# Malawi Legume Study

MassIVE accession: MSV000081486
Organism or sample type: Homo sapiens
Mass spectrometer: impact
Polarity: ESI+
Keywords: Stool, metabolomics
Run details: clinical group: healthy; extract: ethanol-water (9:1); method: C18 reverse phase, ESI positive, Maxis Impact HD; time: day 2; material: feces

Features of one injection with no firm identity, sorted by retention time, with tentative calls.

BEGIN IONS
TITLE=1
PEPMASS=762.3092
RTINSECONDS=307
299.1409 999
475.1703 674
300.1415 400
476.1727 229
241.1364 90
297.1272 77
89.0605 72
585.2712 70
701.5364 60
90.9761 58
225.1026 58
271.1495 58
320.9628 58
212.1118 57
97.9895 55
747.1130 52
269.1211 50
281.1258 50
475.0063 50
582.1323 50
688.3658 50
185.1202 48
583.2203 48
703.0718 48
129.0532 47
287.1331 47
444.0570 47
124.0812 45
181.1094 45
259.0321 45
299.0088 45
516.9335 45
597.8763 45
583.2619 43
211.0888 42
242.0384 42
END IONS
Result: Tentative composition C39H45N4O12+. What was isolated is the M+1 isotope of that ion.

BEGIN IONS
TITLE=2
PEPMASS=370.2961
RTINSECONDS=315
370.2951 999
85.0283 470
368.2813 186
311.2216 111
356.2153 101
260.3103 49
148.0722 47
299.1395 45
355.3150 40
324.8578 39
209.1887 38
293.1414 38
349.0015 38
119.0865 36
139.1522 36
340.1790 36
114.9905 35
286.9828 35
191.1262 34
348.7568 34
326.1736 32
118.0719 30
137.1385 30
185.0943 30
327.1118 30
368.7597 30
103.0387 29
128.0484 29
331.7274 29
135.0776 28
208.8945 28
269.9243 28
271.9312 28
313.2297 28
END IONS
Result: Tentative composition C21H40NO4+.
Peak assignments: 370.2951: precursor | 311.2216: C18H31O4+ (loss of C3H9N) | 209.1887: C14H25O+ | 191.1262: C9H19O4+ | 128.0484: C9H6N+ | 119.0865: C9H11+ | 103.0387: C4H7O3+ | 85.0283: C4H5O2+

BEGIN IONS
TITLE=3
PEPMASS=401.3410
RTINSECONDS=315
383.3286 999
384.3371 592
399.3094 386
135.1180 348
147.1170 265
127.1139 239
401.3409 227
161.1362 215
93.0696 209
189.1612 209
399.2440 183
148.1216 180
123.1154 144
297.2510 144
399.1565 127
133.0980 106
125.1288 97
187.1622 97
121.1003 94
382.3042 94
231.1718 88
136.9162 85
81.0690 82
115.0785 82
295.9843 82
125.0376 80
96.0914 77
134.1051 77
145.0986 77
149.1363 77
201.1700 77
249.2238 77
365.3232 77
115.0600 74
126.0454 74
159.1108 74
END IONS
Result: Tentative composition C27H45O2+.
Peak assignments: 401.3409: precursor | 383.3286: C27H43O+ (loss of H2O) | 365.3232: C27H41+ (loss of 2 H2O) | 249.2238: C17H29O+ | 147.1170: C11H15+ | 135.1180: C10H15+ | 123.1154: C9H15+ | 121.1003: C9H13+ | 93.0696: C7H9+ | 81.0690: C6H9+
Candidates, with the chance of each: alfacalcidol, C=C1C(=CC=C2CCCC3(C)C2CCC3C(C)CCCC(C)C)CC(O)CC1O as [M+H]+: 35% | 24S,25-dihydroxycholesterol, CC(CCC(O)C(C)(C)O)C1CCC2C3CC=C4CC(O)CCC4(C)C3CCC12C as [M+H-H2O]+: 7% | cholesta-5,7-dien-3beta,24S-diol, CC(C)C(O)CCC(C)C1CCC2C3=CC=C4CC(O)CCC4(C)C3CCC21C as [M+H]+: 6% | 3beta-hydroxy-5-cholesten-26-al, CC(C=O)CCCC(C)C1CCC2C3CC=C4CC(O)CCC4(C)C3CCC12C as [M+H]+: 5% | 25-epoxycholesterol, CC(CCC1OC1(C)C)C1CCC2C3CC=C4CC(O)CCC4(C)C3CCC12C as [M+H]+: 4% | none of these: 43%

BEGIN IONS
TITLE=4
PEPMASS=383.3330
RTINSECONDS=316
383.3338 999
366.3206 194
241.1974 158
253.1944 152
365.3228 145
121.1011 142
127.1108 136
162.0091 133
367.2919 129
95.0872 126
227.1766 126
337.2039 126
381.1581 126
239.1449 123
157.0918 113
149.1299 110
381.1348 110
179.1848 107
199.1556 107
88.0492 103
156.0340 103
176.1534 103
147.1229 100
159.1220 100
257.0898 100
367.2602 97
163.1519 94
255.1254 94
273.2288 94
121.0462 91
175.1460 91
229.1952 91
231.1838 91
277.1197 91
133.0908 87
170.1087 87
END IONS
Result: Composition C27H43O+; not identified further. A better scan would help confirm this.

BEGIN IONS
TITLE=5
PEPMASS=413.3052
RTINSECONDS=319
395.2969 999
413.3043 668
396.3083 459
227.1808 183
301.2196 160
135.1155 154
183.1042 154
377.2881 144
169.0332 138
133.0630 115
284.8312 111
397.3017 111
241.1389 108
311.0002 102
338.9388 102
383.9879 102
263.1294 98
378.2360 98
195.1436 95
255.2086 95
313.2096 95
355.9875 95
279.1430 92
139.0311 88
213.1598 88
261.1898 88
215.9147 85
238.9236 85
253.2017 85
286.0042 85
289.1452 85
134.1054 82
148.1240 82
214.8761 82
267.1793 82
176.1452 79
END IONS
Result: Tentative composition C27H41O3+.
Peak assignments: 413.3043: precursor | 395.2969: C27H39O2+ (loss of H2O) | 377.2881: C27H37O+ (loss of 2 H2O) | 301.2196: C20H29O2+ | 255.2086: C19H27+ | 227.1808: C17H23+ | 135.1155: C10H15+

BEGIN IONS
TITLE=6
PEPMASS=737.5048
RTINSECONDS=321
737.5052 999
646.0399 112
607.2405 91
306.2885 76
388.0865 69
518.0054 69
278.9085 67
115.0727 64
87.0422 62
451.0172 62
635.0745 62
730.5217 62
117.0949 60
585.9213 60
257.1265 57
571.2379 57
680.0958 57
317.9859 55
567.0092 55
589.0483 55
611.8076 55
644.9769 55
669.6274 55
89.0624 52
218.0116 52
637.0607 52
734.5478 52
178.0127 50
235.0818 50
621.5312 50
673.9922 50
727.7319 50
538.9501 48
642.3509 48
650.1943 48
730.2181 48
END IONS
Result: Tentative composition C36H74NaO13+. Another ion of the same compound would help confirm this.

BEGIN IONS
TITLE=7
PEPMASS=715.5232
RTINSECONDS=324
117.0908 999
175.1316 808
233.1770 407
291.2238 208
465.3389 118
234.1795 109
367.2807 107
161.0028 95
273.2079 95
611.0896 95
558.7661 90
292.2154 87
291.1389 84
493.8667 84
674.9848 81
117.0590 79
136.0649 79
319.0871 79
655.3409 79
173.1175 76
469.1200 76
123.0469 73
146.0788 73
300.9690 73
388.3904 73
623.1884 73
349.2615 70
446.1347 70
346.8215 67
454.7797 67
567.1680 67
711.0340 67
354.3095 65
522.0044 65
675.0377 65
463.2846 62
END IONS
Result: Likely PPG (12), CC(O)COC(C)COC(C)COC(C)COC(C)COC(C)COC(C)COC(C)COC(C)COC(C)COC(C)COC(C)CO (C36H74O13, [M+H]+). Class: Organooxygen compounds.
Peak assignments: 465.3389: C24H49O8+ | 349.2615: C18H37O6+ | 319.0871: C9H19O12+ | 291.1389: C20H19O2+ | 273.2079: C15H29O4+ | 233.1770: C12H25O4+ | 175.1316: C9H19O3+ | 173.1175: C9H17O3+ | 117.0908: C6H13O2+
Candidates for C36H74O13 [M+H]+, with the chance of each: PPG (12), CC(O)COC(C)COC(C)COC(C)COC(C)COC(C)COC(C)COC(C)COC(C)COC(C)COC(C)COC(C)CO: 81% | none of these: 19%

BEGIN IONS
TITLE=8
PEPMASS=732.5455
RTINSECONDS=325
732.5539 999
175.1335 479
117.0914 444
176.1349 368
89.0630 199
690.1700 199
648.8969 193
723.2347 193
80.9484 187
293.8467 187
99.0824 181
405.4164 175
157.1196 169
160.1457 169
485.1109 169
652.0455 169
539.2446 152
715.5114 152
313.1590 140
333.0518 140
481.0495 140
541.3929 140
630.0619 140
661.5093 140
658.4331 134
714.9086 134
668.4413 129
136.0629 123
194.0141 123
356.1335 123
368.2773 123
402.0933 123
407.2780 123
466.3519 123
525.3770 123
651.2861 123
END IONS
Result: Tentative composition C36H78NO13+. A better scan would help confirm this.

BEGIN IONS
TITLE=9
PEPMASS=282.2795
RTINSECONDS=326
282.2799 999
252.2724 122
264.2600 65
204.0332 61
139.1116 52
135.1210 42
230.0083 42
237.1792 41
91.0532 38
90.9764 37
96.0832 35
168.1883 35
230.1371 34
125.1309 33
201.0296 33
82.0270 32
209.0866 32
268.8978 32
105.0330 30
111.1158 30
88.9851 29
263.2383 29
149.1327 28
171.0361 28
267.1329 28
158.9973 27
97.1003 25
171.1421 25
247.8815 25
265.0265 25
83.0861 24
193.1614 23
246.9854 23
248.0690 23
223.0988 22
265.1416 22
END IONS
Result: Composition C18H36NO+; not identified further. A better scan would help confirm this.

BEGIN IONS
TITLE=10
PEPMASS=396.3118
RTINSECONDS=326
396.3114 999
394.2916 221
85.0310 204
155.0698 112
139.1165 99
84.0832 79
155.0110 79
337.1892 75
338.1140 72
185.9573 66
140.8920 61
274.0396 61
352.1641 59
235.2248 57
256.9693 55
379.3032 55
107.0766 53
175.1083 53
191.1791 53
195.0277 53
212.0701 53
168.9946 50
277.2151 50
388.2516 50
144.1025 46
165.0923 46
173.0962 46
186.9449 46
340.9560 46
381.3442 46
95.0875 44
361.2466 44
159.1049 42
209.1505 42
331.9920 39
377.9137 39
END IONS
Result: Tentative composition C23H42NO4+. A better scan would help confirm this.

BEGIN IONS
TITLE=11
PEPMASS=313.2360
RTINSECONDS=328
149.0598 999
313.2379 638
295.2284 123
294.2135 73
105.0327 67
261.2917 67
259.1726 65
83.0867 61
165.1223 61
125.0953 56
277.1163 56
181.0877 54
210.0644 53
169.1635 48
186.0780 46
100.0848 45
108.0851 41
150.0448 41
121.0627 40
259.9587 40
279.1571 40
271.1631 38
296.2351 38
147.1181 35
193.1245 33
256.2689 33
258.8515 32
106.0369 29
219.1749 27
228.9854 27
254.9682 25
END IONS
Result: Ion C18H33O4+, likely [M+H]+ of C18H32O4; structure open. A better scan would help confirm this.
Peak assignments: 313.2379: precursor | 295.2284: C18H31O3+ (loss of H2O) | 149.0598: C9H9O2+ | 125.0953: C8H13O+ | 105.0327: C7H5O+ | 83.0867: C6H11+

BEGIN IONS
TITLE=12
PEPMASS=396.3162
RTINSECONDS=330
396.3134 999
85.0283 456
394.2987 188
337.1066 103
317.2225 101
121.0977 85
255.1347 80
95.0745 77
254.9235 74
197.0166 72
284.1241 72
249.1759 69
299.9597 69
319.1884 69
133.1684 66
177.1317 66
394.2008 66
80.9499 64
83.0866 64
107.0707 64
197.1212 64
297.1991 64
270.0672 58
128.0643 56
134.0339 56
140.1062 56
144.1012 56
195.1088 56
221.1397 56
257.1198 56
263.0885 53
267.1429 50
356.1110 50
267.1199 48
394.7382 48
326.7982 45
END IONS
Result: Tentative composition C23H42NO4+. A better scan would help confirm this.

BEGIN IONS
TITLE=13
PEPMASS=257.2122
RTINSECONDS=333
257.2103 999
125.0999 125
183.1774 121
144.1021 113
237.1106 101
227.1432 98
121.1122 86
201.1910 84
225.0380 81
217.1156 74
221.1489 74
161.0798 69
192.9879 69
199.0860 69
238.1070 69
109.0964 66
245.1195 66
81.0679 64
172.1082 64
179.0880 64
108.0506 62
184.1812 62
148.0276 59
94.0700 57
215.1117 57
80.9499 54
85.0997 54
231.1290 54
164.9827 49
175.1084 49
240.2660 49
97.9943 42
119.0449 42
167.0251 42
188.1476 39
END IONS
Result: Tentative composition C15H29O3+. A better scan would help confirm this.

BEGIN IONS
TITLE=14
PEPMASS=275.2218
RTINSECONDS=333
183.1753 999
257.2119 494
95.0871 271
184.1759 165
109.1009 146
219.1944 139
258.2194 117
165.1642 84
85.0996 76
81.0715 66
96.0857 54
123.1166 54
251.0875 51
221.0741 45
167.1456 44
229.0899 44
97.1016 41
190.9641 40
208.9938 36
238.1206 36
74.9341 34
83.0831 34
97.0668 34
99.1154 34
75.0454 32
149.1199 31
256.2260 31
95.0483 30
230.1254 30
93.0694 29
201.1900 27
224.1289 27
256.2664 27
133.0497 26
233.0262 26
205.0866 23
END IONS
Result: Likely the lipid MG 12:0 (C15H30O4, [M+H]+).
Peak assignments: 257.2119: C15H29O3+ (loss of H2O) | 219.1944: C12H27O3+ (loss of C3H4O) | 183.1753: C12H23O+ (loss of C3H8O3) | 165.1642: C12H21+ | 123.1166: C9H15+ | 109.1009: C8H13+ | 97.1016: C7H13+ | 95.0871: C7H11+ | 81.0715: C6H9+

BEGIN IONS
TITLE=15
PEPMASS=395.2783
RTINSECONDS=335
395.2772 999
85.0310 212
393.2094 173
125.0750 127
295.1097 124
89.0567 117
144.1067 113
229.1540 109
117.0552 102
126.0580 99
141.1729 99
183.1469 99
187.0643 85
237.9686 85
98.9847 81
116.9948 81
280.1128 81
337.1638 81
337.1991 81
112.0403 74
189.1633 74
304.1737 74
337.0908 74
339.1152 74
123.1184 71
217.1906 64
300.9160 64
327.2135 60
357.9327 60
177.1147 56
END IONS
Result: Composition C21H40NaO5+; not identified further. Another ion of the same compound would help confirm this.

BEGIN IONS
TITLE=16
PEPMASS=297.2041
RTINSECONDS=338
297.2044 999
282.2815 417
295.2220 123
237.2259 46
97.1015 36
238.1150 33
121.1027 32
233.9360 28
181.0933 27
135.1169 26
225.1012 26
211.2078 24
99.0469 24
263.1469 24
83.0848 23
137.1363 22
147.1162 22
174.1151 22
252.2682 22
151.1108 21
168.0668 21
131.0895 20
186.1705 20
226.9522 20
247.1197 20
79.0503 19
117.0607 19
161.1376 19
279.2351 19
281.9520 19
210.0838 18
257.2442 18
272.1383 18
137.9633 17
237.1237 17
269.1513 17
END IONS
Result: By mass alone: 121.1027 C9H13+, 97.1015 C7H13+, 83.0848 C6H11+. Formula: undetermined. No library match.
